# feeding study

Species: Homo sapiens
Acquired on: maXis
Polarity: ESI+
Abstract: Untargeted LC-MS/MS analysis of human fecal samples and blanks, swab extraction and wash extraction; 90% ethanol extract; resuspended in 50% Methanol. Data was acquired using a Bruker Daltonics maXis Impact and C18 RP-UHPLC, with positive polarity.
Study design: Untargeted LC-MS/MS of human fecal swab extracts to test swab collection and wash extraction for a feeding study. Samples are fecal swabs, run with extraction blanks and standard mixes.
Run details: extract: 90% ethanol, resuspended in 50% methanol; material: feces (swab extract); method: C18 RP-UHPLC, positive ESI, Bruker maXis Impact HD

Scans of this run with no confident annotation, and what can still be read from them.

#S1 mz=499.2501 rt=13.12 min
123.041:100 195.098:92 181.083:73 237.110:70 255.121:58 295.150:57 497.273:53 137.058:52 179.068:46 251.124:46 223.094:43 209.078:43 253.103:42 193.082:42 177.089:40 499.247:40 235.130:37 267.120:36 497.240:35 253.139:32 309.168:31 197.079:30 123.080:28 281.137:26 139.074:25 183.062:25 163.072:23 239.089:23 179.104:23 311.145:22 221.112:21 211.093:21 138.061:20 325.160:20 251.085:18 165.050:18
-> Tentative composition C23H40NaO10+. A better scan would help confirm this. Confidence 0.70.
Peaks: m/z 123.041 C5H8NaO2+ | m/z 137.058 C6H10NaO2+ | m/z 139.074 C6H12NaO2+ | m/z 163.072 C8H12NaO2+ | m/z 177.089 C9H14NaO2+ | m/z 179.068 C8H12NaO3+ | m/z 179.104 C9H16NaO2+ | m/z 181.083 C8H14NaO3+ | m/z 183.062 C7H12NaO4+ | m/z 195.098 C9H16NaO3+ | m/z 197.079 C8H14NaO4+ | m/z 209.078 C9H14NaO4+ | m/z 211.093 C9H16NaO4+ | m/z 223.094 C10H16NaO4+ | m/z 235.130 C12H20NaO3+ | m/z 237.110 C11H18NaO4+ | m/z 251.124 C12H20NaO4+ | m/z 295.150 C14H24NaO5+ | m/z 311.145 C14H24NaO6+ loss of C9H16O4 | m/z 325.160 C15H26NaO6+ loss of C8H14O4

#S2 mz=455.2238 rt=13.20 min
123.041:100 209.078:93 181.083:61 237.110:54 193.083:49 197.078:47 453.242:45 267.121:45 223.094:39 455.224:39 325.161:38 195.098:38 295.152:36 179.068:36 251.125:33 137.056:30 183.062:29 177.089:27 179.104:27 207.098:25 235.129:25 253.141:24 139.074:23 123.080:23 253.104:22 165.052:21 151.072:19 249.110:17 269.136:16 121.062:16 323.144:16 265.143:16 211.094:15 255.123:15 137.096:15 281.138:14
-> Tentative composition C21H36NaO9+. A better scan would help confirm this. Confidence 0.61.
Peaks: m/z 121.062 C6H10NaO+ | m/z 123.041 C5H8NaO2+ | m/z 139.074 C6H12NaO2+ | m/z 151.072 C7H12NaO2+ | m/z 165.052 C7H10NaO3+ | m/z 177.089 C9H14NaO2+ | m/z 179.068 C8H12NaO3+ | m/z 179.104 C9H16NaO2+ | m/z 181.083 C8H14NaO3+ | m/z 183.062 C7H12NaO4+ | m/z 193.083 C9H14NaO3+ | m/z 195.098 C9H16NaO3+ | m/z 197.078 C8H14NaO4+ | m/z 207.098 C10H16NaO3+ | m/z 209.078 C9H14NaO4+ | m/z 211.094 C9H16NaO4+ | m/z 223.094 C10H16NaO4+ | m/z 235.129 C12H20NaO3+ | m/z 237.110 C11H18NaO4+ | m/z 249.110 C12H18NaO4+ | m/z 251.125 C12H20NaO4+ | m/z 253.104 C11H18NaO5+ | m/z 253.141 C12H22NaO4+ | m/z 267.121 C12H20NaO5+ loss of C9H16O4 | m/z 269.136 C12H22NaO5+ loss of C9H14O4 | m/z 325.161 C15H26NaO6+ loss of C6H10O3 | m/z 455.224 C21H36NaO9+ precursor

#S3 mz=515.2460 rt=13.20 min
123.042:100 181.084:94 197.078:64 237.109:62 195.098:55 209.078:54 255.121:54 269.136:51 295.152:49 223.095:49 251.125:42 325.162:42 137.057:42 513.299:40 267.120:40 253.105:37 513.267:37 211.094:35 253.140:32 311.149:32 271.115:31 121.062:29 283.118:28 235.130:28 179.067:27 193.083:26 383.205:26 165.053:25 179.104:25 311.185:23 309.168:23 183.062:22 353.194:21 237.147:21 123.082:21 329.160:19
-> Mass differences fit C5H8O4 to 383.205, C6H10O5 to 353.194. Formula: undetermined. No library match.

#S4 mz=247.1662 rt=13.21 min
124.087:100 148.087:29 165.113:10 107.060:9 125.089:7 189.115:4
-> Tentative composition C12H19N6+. Confidence 0.74.
Peaks: m/z 107.060 C6H7N2+ loss of C6H12N4 | m/z 124.087 C6H10N3+ loss of C6H9N3 | m/z 148.087 C8H10N3+ loss of C4H9N3 | m/z 165.113 C8H13N4+ loss of C4H6N2 | m/z 189.115 C10H13N4+ loss of C2H6N2

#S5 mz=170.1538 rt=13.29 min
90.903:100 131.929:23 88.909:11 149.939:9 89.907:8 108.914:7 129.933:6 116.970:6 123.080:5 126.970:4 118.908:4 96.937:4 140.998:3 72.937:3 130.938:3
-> Reads as inorganic or metal-containing ion. Confidence 0.80.

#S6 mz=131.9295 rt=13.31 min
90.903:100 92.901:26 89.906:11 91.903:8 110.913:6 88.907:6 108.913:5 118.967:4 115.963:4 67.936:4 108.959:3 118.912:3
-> Reads as inorganic or metal-containing ion. Confidence 0.80.

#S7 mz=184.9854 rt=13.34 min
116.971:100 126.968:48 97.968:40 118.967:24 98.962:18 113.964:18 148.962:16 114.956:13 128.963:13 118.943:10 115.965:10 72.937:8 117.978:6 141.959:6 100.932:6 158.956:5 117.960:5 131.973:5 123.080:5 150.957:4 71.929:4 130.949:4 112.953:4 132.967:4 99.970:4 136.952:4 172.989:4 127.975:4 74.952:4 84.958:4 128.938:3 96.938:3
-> Reads as inorganic or metal-containing ion. Confidence 0.80.

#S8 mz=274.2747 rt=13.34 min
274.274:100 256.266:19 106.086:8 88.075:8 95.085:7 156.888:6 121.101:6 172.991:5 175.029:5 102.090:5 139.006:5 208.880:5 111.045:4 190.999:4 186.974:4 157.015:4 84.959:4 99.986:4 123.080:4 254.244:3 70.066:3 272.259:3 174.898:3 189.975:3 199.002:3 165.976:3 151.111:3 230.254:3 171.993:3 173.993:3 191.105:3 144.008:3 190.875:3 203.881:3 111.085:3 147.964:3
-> Tentative composition C16H36NO2+.

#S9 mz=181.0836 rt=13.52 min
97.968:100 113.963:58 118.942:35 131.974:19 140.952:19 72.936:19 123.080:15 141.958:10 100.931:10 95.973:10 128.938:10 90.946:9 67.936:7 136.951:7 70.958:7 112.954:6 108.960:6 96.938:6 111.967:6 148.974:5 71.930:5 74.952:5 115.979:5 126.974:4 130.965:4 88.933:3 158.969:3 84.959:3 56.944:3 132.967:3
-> Reads as inorganic or metal-containing ion. Confidence 0.80.
